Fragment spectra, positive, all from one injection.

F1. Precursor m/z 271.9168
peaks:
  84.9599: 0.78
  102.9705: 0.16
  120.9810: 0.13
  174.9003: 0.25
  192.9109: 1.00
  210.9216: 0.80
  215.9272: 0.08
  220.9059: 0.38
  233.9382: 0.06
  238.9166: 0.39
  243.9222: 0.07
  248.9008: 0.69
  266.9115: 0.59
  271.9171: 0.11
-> Likely inorganic or metal-containing ion. RT = 719 s

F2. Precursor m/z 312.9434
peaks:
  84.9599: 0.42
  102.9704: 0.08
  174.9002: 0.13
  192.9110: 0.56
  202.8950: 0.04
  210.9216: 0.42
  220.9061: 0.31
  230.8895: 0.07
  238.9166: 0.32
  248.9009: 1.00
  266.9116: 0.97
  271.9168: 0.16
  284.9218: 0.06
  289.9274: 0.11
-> Likely inorganic or metal-containing ion. RT = 719 s

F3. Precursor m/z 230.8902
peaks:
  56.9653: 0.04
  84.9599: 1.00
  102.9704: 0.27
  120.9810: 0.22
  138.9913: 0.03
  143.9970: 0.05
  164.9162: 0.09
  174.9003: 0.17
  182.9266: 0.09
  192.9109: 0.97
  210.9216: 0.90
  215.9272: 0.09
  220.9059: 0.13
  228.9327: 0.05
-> Likely inorganic or metal-containing ion. RT = 719 s

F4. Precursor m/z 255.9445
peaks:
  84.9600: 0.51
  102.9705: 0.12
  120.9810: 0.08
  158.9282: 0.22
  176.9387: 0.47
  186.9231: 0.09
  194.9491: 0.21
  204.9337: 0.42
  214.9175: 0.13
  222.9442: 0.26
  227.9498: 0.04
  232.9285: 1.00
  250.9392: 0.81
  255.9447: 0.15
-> Likely inorganic or metal-containing ion. RT = 720 s

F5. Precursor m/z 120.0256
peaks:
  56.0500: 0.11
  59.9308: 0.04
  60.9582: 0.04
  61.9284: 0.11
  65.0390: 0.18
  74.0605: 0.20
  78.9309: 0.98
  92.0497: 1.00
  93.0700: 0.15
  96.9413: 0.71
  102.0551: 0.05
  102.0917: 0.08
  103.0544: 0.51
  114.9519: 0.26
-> Likely inorganic or metal-containing ion. This scan alone may not settle the call. RT = 718 s

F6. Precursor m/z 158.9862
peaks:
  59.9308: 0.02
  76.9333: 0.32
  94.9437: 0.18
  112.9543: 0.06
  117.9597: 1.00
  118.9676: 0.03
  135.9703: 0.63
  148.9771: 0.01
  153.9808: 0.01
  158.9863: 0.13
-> Likely inorganic or metal-containing ion. RT = 718 s

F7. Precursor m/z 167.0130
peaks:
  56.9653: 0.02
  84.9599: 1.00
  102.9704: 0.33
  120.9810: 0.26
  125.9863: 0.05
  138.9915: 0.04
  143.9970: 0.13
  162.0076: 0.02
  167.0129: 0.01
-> Likely inorganic or metal-containing ion. RT = 720 s

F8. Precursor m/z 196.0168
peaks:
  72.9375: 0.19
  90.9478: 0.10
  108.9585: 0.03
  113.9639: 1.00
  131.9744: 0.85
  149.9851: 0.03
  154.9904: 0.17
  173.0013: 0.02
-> Likely inorganic or metal-containing ion. RT = 718 s

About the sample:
Study organism: Bacteria
MS platform: Q Exactive
Strain: JB182
Title: Cheese culture extracts 20190516
MassIVE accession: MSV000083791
